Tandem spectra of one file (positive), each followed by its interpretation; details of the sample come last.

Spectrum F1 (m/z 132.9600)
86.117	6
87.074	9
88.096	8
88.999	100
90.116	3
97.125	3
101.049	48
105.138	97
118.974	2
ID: Reads as inorganic or metal-containing ion. A better scan would help confirm this. RT 10.5 min.

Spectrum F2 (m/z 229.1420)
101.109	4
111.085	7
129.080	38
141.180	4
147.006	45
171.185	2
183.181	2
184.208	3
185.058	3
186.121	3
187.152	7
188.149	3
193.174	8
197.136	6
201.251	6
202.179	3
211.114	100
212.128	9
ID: Ion formula probably C12H21O4+. A better scan would help confirm this. Some main peaks are unassigned, so the spectrum may be mixed. RT 10.5 min.

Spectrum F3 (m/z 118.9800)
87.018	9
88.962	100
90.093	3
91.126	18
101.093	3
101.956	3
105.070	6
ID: Reads as inorganic or metal-containing ion. A better scan would help confirm this. RT 10.5 min.

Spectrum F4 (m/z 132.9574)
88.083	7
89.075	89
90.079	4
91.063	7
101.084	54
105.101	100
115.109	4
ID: Reads as inorganic or metal-containing ion. A better scan would help confirm this. RT 10.5 min.

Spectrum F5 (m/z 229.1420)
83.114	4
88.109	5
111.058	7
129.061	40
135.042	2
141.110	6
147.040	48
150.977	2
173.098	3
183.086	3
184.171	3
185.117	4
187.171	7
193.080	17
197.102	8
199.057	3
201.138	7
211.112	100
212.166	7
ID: Ion formula probably C12H21O4+. A better scan would help confirm this. Some main peaks are unassigned, so the spectrum may be mixed. RT 10.6 min.

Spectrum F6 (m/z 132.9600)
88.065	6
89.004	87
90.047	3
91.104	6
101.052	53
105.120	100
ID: Reads as inorganic or metal-containing ion. A better scan would help confirm this. RT 10.6 min.

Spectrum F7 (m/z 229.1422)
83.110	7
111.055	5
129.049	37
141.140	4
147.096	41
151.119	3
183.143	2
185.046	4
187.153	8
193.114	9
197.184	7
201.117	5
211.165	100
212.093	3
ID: Ion formula probably C12H21O4+. A better scan would help confirm this. Some main peaks are unassigned, so the spectrum may be mixed. RT 10.6 min.

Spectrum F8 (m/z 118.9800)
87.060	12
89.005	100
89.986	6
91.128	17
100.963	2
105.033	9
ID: Reads as inorganic or metal-containing ion. A better scan would help confirm this. RT 10.6 min.

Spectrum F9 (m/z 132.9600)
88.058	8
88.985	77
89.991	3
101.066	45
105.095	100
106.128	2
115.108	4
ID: Reads as inorganic or metal-containing ion. A better scan would help confirm this. RT 10.6 min.

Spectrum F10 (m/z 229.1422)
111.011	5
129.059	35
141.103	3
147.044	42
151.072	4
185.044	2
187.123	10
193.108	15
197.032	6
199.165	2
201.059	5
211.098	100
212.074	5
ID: Ion formula probably C12H21O4+. A better scan would help confirm this. Some main peaks are unassigned, so the spectrum may be mixed. RT 10.6 min.

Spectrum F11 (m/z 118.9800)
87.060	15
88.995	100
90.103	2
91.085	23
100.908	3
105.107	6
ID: Reads as inorganic or metal-containing ion. A better scan would help confirm this. RT 10.6 min.

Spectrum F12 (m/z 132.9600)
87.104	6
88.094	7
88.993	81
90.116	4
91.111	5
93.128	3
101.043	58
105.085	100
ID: Reads as inorganic or metal-containing ion. A better scan would help confirm this. RT 10.6 min.

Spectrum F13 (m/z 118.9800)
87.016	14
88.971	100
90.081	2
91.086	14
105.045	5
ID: Reads as inorganic or metal-containing ion. A better scan would help confirm this. RT 10.6 min.

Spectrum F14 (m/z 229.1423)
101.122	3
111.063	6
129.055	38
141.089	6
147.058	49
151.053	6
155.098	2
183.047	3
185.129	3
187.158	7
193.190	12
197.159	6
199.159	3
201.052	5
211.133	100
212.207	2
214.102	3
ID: Ion formula probably C12H21O4+. A better scan would help confirm this. RT 10.6 min.
Assigned peaks: 129.055 C6H9O3+; 211.133 C12H19O3+ loss of H2O

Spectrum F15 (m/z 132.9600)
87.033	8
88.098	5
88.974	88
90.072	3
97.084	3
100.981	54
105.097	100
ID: Reads as inorganic or metal-containing ion. A better scan would help confirm this. RT 10.6 min.

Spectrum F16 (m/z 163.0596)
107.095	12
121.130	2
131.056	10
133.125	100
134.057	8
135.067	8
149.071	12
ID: Ion formula probably C6H11O5+. A better scan would help confirm this. Some main peaks are unassigned, so the spectrum may be mixed. RT 10.6 min.

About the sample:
Mass spectrometer: LTQ Orbitrap Velos (Thermo Scientific)
Preparation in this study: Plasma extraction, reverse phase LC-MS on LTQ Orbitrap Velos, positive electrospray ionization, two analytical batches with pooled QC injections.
Run type: pooled QC
Study: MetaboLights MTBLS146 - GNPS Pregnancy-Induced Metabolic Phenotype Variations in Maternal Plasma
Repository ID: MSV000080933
